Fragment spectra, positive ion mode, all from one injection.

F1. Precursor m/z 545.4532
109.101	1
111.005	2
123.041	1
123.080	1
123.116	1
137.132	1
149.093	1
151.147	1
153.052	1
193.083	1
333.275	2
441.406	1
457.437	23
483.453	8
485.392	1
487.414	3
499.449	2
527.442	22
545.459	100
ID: Precursor loses H2O to 527.442. Candidate ion formulas, none certain: C35H61O4+, score 0.79; C33H62NaO4+, score 0.21. Top candidate: [M+H]+ of C35H60O4. Under C35H61O4+: main product ions: 527.442 C35H59O3+, 499.449 C34H59O2+, 487.414 C32H55O3+, 483.453 C34H59O+, 457.437 C32H57O+, 123.116 C9H15+, 123.080 C8H11O+, 109.101 C8H13+. tR 11.4 min.

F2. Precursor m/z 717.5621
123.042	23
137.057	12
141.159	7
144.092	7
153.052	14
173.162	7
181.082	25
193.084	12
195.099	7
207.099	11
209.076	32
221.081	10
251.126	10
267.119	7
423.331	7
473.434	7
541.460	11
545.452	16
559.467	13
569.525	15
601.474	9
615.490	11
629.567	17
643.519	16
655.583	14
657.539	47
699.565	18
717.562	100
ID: Precursor loses C2H4O2 to 657.539. tR 11.9 min.

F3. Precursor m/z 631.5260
123.041	19
125.020	4	C4H6NaO3+
137.056	4	C6H10NaO2+
153.052	6	C6H10NaO3+
165.051	3
181.082	3
205.154	3
207.134	2
237.145	3
247.202	3
289.250	3
331.295	4
373.343	4
417.368	4	C26H50NaO2+
459.415	53	C29H56NaO2+
515.440	5	C32H60NaO3+
517.457	81	C32H62NaO3+
529.454	5
531.473	100	C33H64NaO3+
557.491	10
569.488	3
571.507	15	C38H67O3+ (loss of H5NaO2)
573.482	18	C35H66NaO4+ (loss of C3H6O)
613.504	4
631.524	56	C38H72NaO5+ precursor
ID: Ion formula probably C38H72NaO5+. tR 11.9 min.

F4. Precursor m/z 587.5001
58.892	1
69.010	1
78.107	1
109.101	1
111.005	2	C3H4NaO3+
123.081	1
152.851	1
176.880	1
182.956	1
193.083	2	C9H14NaO3+
306.902	1
369.349	1
375.323	2
419.146	1
457.696	1
499.484	35
525.500	9	C35H66NaO+ (loss of CH2O3)
527.438	2
529.459	10
569.489	26	C36H66NaO3+ (loss of H2O)
587.501	100	C36H68NaO4+ precursor
ID: Ion formula probably C36H68NaO4+. tR 12.0 min.

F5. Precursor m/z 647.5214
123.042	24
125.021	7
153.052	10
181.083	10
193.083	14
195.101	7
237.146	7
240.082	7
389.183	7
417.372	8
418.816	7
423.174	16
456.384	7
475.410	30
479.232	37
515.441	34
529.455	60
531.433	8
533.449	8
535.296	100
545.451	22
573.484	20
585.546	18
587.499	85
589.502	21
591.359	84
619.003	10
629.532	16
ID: Ion formula probably C38H72NaO6+. tR 11.9 min.

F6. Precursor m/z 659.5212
69.927	2
89.059	4
91.067	2
123.041	4
133.085	5
174.809	2
181.082	3	C8H14NaO3+
193.082	6	C9H14NaO3+
213.141	2
221.113	2
235.128	4
243.906	2
307.861	2
447.379	4	C27H52NaO3+
487.406	5
499.443	5
501.426	18
513.456	2
543.434	2
559.466	7	C34H64NaO4+
571.505	31
583.463	3
585.476	6
597.517	11	C38H70NaO3+ (loss of CH2O3)
599.486	9
601.478	10
641.504	10
659.520	100	C39H72NaO6+ precursor
ID: Ion formula probably C39H72NaO6+. tR 11.7 min.

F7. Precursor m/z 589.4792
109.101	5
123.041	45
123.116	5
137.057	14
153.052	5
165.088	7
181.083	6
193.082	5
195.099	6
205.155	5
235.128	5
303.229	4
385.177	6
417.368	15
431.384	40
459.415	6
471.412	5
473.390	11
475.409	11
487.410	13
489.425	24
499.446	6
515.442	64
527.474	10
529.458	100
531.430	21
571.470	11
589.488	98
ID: Precursor loses H2O to 571.470, C2H4O2 to 529.458. Candidate ion formulas, none certain: C35H66NaO5+, score 0.13. tR 11.5 min.

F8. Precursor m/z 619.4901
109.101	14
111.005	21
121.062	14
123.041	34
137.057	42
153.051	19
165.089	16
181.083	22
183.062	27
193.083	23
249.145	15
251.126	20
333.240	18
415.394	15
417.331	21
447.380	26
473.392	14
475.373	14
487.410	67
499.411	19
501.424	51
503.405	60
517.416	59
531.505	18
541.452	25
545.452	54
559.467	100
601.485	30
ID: Precursor loses C2H4O2 to 559.467. Low-mass fragments fit 109.101 C8H13+. tR 11.6 min.

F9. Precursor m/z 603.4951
65.929	2
123.042	3
123.081	4	C8H11O+
140.941	2
167.092	2
193.085	3
275.198	2
293.096	2
307.027	2
363.244	2
368.275	2
370.444	2
393.932	2
407.154	2
410.189	2
487.408	3
515.444	6	C34H59O3+ (loss of C2H9NaO2)
515.481	2
529.458	48
541.496	6
543.475	77
545.452	16
560.689	2
585.480	11
592.673	2
603.492	100	C36H68NaO5+ precursor
ID: Ion formula probably C36H68NaO5+. tR 11.8 min.

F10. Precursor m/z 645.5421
123.042	3
125.021	1
153.052	2	C6H10NaO3+
165.089	2	C8H14NaO2+
183.924	1
207.099	4	C10H16NaO3+
268.251	2
277.174	2
324.865	1
379.665	1
391.274	1
417.370	3
452.032	2
478.736	2
487.218	2
499.482	3	C33H64NaO+
501.462	17	C32H62NaO2+
539.513	3	C36H68NaO+
545.811	2
557.526	43
569.483	4
583.543	10	C38H72NaO2+ (loss of CH2O3)
585.482	5	C36H66NaO4+ (loss of C3H8O)
587.502	12
609.519	2
627.330	2
627.528	13	C39H72NaO4+ (loss of H2O)
645.541	100	C39H74NaO5+ precursor
ID: Ion formula probably C39H74NaO5+. tR 12.0 min.

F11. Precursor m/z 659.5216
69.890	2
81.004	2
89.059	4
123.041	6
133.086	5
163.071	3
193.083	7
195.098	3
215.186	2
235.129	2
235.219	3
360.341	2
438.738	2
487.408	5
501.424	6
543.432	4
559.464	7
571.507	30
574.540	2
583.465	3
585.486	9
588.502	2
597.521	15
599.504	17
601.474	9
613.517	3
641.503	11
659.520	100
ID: Precursor loses CH2O2 to 613.517. Low-mass fragments fit 133.086 C6H13O3+, 89.059 C4H9O2+. tR 11.6 min.

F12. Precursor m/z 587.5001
95.919	1
111.005	3	C3H4NaO3+
127.041	1
139.111	1
149.095	1
193.083	2	C9H14NaO3+
195.099	1	C9H16NaO3+
309.151	1
375.321	2	C23H44NaO2+
417.367	1
434.242	1
499.483	31	C33H64NaO+ (loss of C3H4O3)
523.294	1
525.499	9	C35H66NaO+ (loss of CH2O3)
527.437	1
529.459	7
541.486	2
569.488	25	C36H66NaO3+ (loss of H2O)
587.501	100	C36H68NaO4+ precursor
ID: Ion formula probably C36H68NaO4+. tR 12.1 min.

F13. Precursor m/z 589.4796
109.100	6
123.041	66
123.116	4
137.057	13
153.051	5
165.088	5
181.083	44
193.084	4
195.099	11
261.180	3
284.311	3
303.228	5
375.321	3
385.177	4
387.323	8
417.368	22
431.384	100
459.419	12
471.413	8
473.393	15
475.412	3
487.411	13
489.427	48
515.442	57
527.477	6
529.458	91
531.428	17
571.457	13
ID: Precursor loses C2H4O2 to 529.458. Low-mass fragments fit 109.100 C8H13+. Candidate ion formulas, none certain: C35H66NaO5+, score 0.10. tR 11.6 min.

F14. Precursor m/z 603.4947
84.867	2
98.935	2
105.913	2
109.101	4	C8H13+
123.080	2
123.117	4	C9H15+
137.132	3	C10H17+
165.089	2
177.090	2
199.897	2
203.796	2
221.853	2
261.911	2
319.925	2
359.292	2
376.723	2
431.380	2
486.377	2
487.411	5	C30H56NaO3+
489.836	2
501.425	7	C31H58NaO3+
515.432	10
529.460	27	C35H61O3+ (loss of CH7NaO2)
541.495	10	C35H66NaO2+ (loss of CH2O3)
543.475	52	C36H63O3+ (loss of H5NaO2)
545.455	15
585.478	11
603.492	100	C36H68NaO5+ precursor
ID: Ion formula probably C36H68NaO5+. tR 11.8 min.

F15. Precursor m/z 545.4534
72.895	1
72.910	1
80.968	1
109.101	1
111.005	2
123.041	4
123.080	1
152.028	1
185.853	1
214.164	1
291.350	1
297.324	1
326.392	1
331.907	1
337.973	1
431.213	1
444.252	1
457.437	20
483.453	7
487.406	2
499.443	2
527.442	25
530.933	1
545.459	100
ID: Precursor loses H2O to 527.442. Candidate ion formulas, none certain: C35H61O4+, score 0.79; C33H62NaO4+, score 0.17. Top candidate: [M+H]+ of C35H60O4. Under C35H61O4+: fragment formulas: 527.442 C35H59O3+, 483.453 C34H59O+, 457.437 C32H57O+, 123.080 C8H11O+, 109.101 C8H13+. tR 11.6 min.

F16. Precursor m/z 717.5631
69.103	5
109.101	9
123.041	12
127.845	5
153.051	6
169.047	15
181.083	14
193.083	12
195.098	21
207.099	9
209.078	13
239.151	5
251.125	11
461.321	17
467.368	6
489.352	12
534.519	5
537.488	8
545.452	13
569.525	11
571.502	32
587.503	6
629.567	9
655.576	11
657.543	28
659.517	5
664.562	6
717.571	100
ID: Precursor loses C2H4O2 to 657.543. Low-mass fragments fit 109.101 C8H13+. Candidate ion formulas, none certain: C42H78NaO7+, score 0.11. tR 12.1 min.

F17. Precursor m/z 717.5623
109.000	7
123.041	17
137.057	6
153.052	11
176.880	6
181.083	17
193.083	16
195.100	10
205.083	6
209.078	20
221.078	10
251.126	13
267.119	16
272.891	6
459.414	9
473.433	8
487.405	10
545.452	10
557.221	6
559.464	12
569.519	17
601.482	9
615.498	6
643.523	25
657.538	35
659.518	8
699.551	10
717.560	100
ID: Precursor loses H2O to 699.551, C2H4O2 to 657.538. tR 11.8 min.

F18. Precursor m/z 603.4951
109.099	1
123.040	1
123.114	1
207.098	1
375.322	2
417.372	2
445.361	1
457.438	5
459.416	3
473.397	2
483.455	1
499.446	1
515.480	55
527.441	11	C33H60NaO3+ (loss of C3H8O2)
541.495	19	C35H66NaO2+ (loss of CH2O3)
543.436	6	C33H60NaO4+ (loss of C3H8O)
545.454	17
557.489	1
567.475	1
585.485	17	C36H66NaO4+ (loss of H2O)
603.495	100	C36H68NaO5+ precursor
ID: C36H68NaO5+; most likely C36H68O5 as [M+Na]+. No structure assigned. tR 11.5 min.

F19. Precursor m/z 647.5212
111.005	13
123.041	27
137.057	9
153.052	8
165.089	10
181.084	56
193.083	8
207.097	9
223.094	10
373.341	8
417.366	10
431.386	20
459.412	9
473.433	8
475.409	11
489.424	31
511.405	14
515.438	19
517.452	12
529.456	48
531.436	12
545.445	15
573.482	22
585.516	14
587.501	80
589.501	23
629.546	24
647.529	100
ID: Precursor loses C2H4O2 to 587.501. tR 11.7 min.

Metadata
Acquired on: LTQ Orbitrap Elite
Material: sea spray aerosol on filter
Run type: standard
Title: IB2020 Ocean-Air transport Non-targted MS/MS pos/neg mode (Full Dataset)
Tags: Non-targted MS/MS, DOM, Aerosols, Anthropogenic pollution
